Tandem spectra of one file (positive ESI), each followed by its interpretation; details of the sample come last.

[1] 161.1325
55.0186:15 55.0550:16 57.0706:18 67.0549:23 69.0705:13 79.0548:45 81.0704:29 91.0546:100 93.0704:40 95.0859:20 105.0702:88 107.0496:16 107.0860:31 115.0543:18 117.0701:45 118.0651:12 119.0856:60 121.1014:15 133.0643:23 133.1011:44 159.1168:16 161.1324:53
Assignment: Ion formula C12H17+; adduct and structure open. A better scan would help confirm this. tR 5 s.
Assigned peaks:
55.0550 C4H7+
57.0706 C4H9+
67.0549 C5H7+ loss of C7H10
69.0705 C5H9+ loss of C7H8
79.0548 C6H7+ loss of C6H10
81.0704 C6H9+ loss of C6H8
91.0546 C7H7+ loss of C5H10
93.0704 C7H9+ loss of C5H8
95.0859 C7H11+ loss of C5H6
105.0702 C8H9+ loss of C4H8
107.0860 C8H11+ loss of C4H6
117.0701 C9H9+ loss of C3H8
119.0856 C9H11+ loss of C3H6
121.1014 C9H13+ loss of C3H4
133.1011 C10H13+ loss of C2H4
161.1324 C12H17+ (precursor)

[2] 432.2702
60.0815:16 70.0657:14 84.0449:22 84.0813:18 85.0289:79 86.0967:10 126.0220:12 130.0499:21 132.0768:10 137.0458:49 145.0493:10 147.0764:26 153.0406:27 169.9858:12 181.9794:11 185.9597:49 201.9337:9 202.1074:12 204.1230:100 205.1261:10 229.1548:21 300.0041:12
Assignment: Fragments with one fitting formula: 147.0764 C5H11N2O3+, 130.0499 C5H8NO3+, 86.0967 C5H12N+, 85.0289 C4H5O2+, 84.0813 C5H10N+, 84.0449 C4H6NO+, 70.0657 C4H8N+, 60.0815 C3H10N+. Often a marker: 85.0289 (the acylcarnitine marker), 84.0813 (lysine or pipecolate immonium), 84.0449 (glutamate or glutamine fragment); isomers are possible. tR 25 s.

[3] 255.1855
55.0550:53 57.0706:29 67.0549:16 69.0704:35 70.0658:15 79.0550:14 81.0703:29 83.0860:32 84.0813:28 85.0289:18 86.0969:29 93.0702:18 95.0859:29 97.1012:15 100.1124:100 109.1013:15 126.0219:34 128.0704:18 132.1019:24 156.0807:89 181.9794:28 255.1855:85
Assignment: Candidate ion formulas, none certain: C17H23N2+ (score 0.60, explains 83%). The first would be C17H22N2 as [M+H]+. Under C17H23N2+: fragment formulas: 156.0807 C11H10N+, 109.1013 C8H13+, 100.1124 C6H14N+, 97.1012 C7H13+, 95.0859 C7H11+, 93.0702 C7H9+, 86.0969 C5H12N+, 84.0813 C5H10N+, 83.0860 C6H11+, 81.0703 C6H9+, 79.0550 C6H7+, 70.0658 C4H8N+, 69.0704 C5H9+, 67.0549 C5H7+, 57.0706 C4H9+, 55.0550 C4H7+. tR 38 s.

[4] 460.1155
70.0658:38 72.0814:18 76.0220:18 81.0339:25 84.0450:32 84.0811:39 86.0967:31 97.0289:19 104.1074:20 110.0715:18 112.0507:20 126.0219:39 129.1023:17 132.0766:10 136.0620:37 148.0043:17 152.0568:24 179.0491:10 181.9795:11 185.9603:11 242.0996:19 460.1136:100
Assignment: Fragments with one fitting formula: 112.0507 C4H6N3O+, 110.0715 C5H8N3+, 104.1074 C5H14NO+, 97.0289 C5H5O2+, 86.0967 C5H12N+, 84.0811 C5H10N+, 84.0450 C4H6NO+, 81.0339 C5H5O+, 72.0814 C4H10N+, 70.0658 C4H8N+. Often a marker: 110.0715 (histidine immonium), 104.1074 (choline), 84.0811 (lysine or pipecolate immonium); isomers are possible. tR 42 s.

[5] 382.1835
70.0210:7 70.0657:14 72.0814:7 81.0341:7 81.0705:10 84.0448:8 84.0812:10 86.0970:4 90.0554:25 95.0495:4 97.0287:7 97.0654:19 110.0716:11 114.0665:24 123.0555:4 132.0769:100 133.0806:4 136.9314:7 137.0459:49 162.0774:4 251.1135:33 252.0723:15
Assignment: Fragments with one fitting formula: 97.0654 C6H9O+, 90.0554 C3H8NO2+, 84.0812 C5H10N+, 84.0448 C4H6NO+, 81.0705 C6H9+, 81.0341 C5H5O+, 72.0814 C4H10N+, 70.0657 C4H8N+. tR 105 s.

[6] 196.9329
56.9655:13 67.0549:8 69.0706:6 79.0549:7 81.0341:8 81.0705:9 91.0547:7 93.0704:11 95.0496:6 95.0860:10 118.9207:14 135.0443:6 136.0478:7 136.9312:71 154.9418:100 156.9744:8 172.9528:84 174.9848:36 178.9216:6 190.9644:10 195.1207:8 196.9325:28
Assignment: Unassigned. tR 114 s.

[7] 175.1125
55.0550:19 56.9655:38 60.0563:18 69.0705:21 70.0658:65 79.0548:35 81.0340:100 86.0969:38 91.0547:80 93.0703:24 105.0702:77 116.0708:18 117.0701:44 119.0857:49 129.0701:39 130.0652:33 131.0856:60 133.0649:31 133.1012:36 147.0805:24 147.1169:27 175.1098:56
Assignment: Fragments with one fitting formula: 147.1169 C11H15+, 133.1012 C10H13+, 131.0856 C10H11+, 129.0701 C10H9+, 119.0857 C9H11+, 117.0701 C9H9+, 105.0702 C8H9+, 93.0703 C7H9+, 91.0547 C7H7+, 81.0340 C5H5O+, 79.0548 C6H7+, 69.0705 C5H9+, 55.0550 C4H7+. Often a marker: 91.0547 (benzyl or tropylium); isomers are possible. tR 130 s.

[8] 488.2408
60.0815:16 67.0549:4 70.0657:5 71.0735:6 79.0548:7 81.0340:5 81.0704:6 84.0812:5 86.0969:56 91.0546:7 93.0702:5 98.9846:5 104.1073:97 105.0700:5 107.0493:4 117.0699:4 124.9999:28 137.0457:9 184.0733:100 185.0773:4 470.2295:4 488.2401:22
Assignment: Candidate ion formulas, none certain: C23H39NO8P+ (score 0.85, explains 97%); C28H35NNaO5+ (score 0.08, explains 97%). The first would be C23H38NO8P as [M+H]+. Under C23H39NO8P+: peaks explained: 137.0457 C4H9O5+, 124.9999 C2H6O4P+, 107.0493 C7H7O+, 105.0700 C8H9+, 104.1073 C5H14NO+, 98.9846 H4O4P+, 93.0702 C7H9+, 91.0546 C7H7+, 86.0969 C5H12N+, 84.0812 C5H10N+, 81.0704 C6H9+, 81.0340 C5H5O+, 79.0548 C6H7+, 70.0657 C4H8N+, 60.0815 C3H10N+. tR 146 s.

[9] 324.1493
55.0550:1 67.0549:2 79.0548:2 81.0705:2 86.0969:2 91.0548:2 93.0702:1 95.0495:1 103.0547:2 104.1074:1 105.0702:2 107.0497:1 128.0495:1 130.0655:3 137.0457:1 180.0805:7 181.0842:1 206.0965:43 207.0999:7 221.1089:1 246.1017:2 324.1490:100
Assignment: Ion C22H18N3+, likely [M+H]+ of C22H17N3; structure open. tR 147 s.
Assigned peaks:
67.0549 C5H7+
79.0548 C6H7+
91.0548 C7H7+
103.0547 C8H7+
130.0655 C9H8N+
180.0805 C13H10N+
206.0965 C15H12N+
324.1490 C22H18N3+ (precursor)
Ranked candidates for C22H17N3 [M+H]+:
C(=Cc1nnc(-c2ccccc2)n1-c1ccccc1)c1ccccc1 (in silico), p=17%
other, p=83%

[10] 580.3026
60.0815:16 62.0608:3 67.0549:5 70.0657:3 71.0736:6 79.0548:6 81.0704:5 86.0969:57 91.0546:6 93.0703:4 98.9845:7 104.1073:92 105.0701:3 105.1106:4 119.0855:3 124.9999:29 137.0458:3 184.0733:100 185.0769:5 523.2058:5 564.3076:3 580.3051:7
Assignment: Fragments with one fitting formula: 104.1073 C5H14NO+, 91.0546 C7H7+, 86.0969 C5H12N+, 79.0548 C6H7+, 60.0815 C3H10N+. Often a marker: 104.1073 (choline); isomers are possible. tR 150 s.

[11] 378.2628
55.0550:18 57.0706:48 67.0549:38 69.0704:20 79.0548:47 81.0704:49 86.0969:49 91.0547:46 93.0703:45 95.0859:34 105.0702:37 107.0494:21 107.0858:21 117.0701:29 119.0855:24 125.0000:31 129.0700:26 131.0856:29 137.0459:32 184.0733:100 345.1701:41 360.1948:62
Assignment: Fragments with one fitting formula: 131.0856 C10H11+, 129.0700 C10H9+, 119.0855 C9H11+, 117.0701 C9H9+, 107.0858 C8H11+, 105.0702 C8H9+, 95.0859 C7H11+, 93.0703 C7H9+, 91.0547 C7H7+, 86.0969 C5H12N+, 81.0704 C6H9+, 79.0548 C6H7+, 69.0704 C5H9+, 67.0549 C5H7+, 57.0706 C4H9+, 55.0550 C4H7+. Often a marker: 91.0547 (benzyl or tropylium); isomers are possible. tR 166 s.

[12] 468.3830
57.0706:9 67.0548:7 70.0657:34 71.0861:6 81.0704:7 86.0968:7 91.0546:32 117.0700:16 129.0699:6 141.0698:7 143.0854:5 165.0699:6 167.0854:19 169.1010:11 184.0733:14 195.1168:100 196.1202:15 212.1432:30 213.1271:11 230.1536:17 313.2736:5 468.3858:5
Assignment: Ion formula probably C31H50NO2+. tR 204 s.
Assigned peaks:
57.0706 C4H9+
67.0548 C5H7+
70.0657 C4H8N+
71.0861 C5H11+
81.0704 C6H9+
86.0968 C5H12N+
91.0546 C7H7+
117.0700 C9H9+
129.0699 C10H9+
141.0698 C11H9+
143.0854 C11H11+
165.0699 C13H9+
167.0854 C13H11+
169.1010 C13H13+
195.1168 C15H15+
212.1432 C15H18N+
213.1271 C15H17O+
230.1536 C15H20NO+
468.3858 C31H50NO2+ (precursor)

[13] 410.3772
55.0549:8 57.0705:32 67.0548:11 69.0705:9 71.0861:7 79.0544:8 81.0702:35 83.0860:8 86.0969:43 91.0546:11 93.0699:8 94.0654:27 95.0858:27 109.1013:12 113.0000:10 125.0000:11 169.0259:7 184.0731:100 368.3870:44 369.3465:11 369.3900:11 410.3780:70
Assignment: Fragments with one fitting formula: 109.1013 C8H13+, 95.0858 C7H11+, 94.0654 C6H8N+, 93.0699 C7H9+, 91.0546 C7H7+, 86.0969 C5H12N+, 83.0860 C6H11+, 81.0702 C6H9+, 79.0544 C6H7+, 71.0861 C5H11+, 69.0705 C5H9+, 67.0548 C5H7+, 57.0705 C4H9+, 55.0549 C4H7+. tR 224 s.

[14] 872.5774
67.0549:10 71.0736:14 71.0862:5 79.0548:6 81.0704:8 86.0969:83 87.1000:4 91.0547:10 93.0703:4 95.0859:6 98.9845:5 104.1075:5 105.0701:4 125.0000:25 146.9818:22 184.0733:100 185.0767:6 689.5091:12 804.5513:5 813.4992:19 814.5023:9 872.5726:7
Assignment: Fragments with one fitting formula: 104.1075 C5H14NO+, 95.0859 C7H11+, 91.0547 C7H7+, 86.0969 C5H12N+, 81.0704 C6H9+, 79.0548 C6H7+, 71.0862 C5H11+, 67.0549 C5H7+. tR 336 s.

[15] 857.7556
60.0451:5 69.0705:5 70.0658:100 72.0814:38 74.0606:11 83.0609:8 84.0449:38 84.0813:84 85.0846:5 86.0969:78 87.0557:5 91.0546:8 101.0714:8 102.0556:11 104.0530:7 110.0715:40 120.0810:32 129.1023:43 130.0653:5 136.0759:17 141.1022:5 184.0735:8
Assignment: Fragments with one fitting formula: 120.0810 C8H10N+, 110.0715 C5H8N3+, 102.0556 C4H8NO2+, 101.0714 C4H9N2O+, 91.0546 C7H7+, 86.0969 C5H12N+, 84.0813 C5H10N+, 84.0449 C4H6NO+, 83.0609 C4H7N2+, 74.0606 C3H8NO+, 72.0814 C4H10N+, 70.0658 C4H8N+, 69.0705 C5H9+. Often a marker: 120.0810 (phenylalanine immonium), 110.0715 (histidine immonium), 84.0813 (lysine or pipecolate immonium); isomers are possible. tR 361 s.

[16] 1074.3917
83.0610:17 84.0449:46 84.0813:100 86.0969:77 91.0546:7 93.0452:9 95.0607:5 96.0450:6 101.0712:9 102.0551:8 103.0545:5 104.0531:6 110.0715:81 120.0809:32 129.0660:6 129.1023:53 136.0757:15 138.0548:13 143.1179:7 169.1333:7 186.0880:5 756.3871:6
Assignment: Fragments with one fitting formula: 129.0660 C5H9N2O2+, 120.0809 C8H10N+, 110.0715 C5H8N3+, 102.0551 C4H8NO2+, 101.0712 C4H9N2O+, 96.0450 C5H6NO+, 95.0607 C5H7N2+, 93.0452 C5H5N2+, 91.0546 C7H7+, 86.0969 C5H12N+, 84.0813 C5H10N+, 84.0449 C4H6NO+, 83.0610 C4H7N2+. Often a marker: 120.0809 (phenylalanine immonium), 110.0715 (histidine immonium), 84.0813 (lysine or pipecolate immonium); isomers are possible. tR 361 s.

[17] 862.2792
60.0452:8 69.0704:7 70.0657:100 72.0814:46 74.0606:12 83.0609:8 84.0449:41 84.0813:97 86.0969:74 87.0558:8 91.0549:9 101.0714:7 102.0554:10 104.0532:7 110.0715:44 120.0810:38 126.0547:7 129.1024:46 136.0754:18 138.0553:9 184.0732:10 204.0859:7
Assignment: Fragments with one fitting formula: 120.0810 C8H10N+, 110.0715 C5H8N3+, 102.0554 C4H8NO2+, 101.0714 C4H9N2O+, 91.0549 C7H7+, 87.0558 C3H7N2O+, 86.0969 C5H12N+, 84.0813 C5H10N+, 84.0449 C4H6NO+, 83.0609 C4H7N2+, 74.0606 C3H8NO+, 72.0814 C4H10N+, 70.0657 C4H8N+, 69.0704 C5H9+, 60.0452 C2H6NO+. Often a marker: 120.0810 (phenylalanine immonium), 110.0715 (histidine immonium), 84.0813 (lysine or pipecolate immonium); isomers are possible. tR 362 s.

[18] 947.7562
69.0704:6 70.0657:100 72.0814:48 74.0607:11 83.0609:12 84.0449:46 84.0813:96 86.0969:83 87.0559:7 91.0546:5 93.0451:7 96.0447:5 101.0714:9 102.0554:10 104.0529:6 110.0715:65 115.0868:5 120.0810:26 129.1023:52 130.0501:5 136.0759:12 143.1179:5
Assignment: Fragments with one fitting formula: 120.0810 C8H10N+, 115.0868 C5H11N2O+, 110.0715 C5H8N3+, 102.0554 C4H8NO2+, 101.0714 C4H9N2O+, 93.0451 C5H5N2+, 91.0546 C7H7+, 87.0559 C3H7N2O+, 86.0969 C5H12N+, 84.0813 C5H10N+, 84.0449 C4H6NO+, 83.0609 C4H7N2+, 74.0607 C3H8NO+, 72.0814 C4H10N+, 70.0657 C4H8N+, 69.0704 C5H9+. Often a marker: 120.0810 (phenylalanine immonium), 110.0715 (histidine immonium), 84.0813 (lysine or pipecolate immonium); isomers are possible. tR 363 s.

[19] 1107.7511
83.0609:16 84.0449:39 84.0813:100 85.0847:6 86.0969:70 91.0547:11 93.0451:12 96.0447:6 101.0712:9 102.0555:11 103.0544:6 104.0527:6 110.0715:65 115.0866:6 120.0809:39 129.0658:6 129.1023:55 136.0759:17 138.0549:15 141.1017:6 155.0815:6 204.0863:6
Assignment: Fragments with one fitting formula: 129.0658 C5H9N2O2+, 120.0809 C8H10N+, 115.0866 C5H11N2O+, 110.0715 C5H8N3+, 103.0544 C8H7+, 102.0555 C4H8NO2+, 101.0712 C4H9N2O+, 96.0447 C5H6NO+, 93.0451 C5H5N2+, 91.0547 C7H7+, 86.0969 C5H12N+, 84.0813 C5H10N+, 84.0449 C4H6NO+, 83.0609 C4H7N2+. Often a marker: 120.0809 (phenylalanine immonium), 110.0715 (histidine immonium), 84.0813 (lysine or pipecolate immonium); isomers are possible. tR 365 s.

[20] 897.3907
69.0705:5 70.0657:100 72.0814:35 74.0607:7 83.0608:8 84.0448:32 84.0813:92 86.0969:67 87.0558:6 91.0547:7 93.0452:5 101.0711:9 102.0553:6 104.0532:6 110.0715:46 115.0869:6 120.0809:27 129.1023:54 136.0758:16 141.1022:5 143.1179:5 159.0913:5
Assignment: Fragments with one fitting formula: 120.0809 C8H10N+, 115.0869 C5H11N2O+, 110.0715 C5H8N3+, 102.0553 C4H8NO2+, 101.0711 C4H9N2O+, 91.0547 C7H7+, 87.0558 C3H7N2O+, 86.0969 C5H12N+, 84.0813 C5H10N+, 84.0448 C4H6NO+, 83.0608 C4H7N2+, 74.0607 C3H8NO+, 72.0814 C4H10N+, 70.0657 C4H8N+, 69.0705 C5H9+. Often a marker: 120.0809 (phenylalanine immonium), 110.0715 (histidine immonium), 84.0813 (lysine or pipecolate immonium); isomers are possible. tR 365 s.

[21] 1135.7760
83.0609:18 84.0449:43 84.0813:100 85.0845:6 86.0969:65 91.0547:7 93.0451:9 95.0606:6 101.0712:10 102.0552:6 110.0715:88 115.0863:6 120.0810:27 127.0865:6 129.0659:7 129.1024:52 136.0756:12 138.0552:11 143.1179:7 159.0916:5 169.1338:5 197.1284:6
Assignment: Fragments with one fitting formula: 159.0916 C10H11N2+, 129.0659 C5H9N2O2+, 120.0810 C8H10N+, 115.0863 C5H11N2O+, 110.0715 C5H8N3+, 102.0552 C4H8NO2+, 101.0712 C4H9N2O+, 95.0606 C5H7N2+, 93.0451 C5H5N2+, 91.0547 C7H7+, 86.0969 C5H12N+, 84.0813 C5H10N+, 84.0449 C4H6NO+, 83.0609 C4H7N2+. Often a marker: 120.0810 (phenylalanine immonium), 110.0715 (histidine immonium), 86.0969 (leucine or isoleucine immonium); isomers are possible. tR 367 s.

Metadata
Organism or sample type: Mus musculus
Instrument: Q Exactive
Study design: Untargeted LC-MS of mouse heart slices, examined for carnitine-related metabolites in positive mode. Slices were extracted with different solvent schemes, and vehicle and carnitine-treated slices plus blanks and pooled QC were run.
Latitude and longitude as deposited: 35.19 N, 97.44 W
Method: C8 column, positive mode, Q Exactive
Material: heart slices
Extract: methanol-water (1:1)
Title: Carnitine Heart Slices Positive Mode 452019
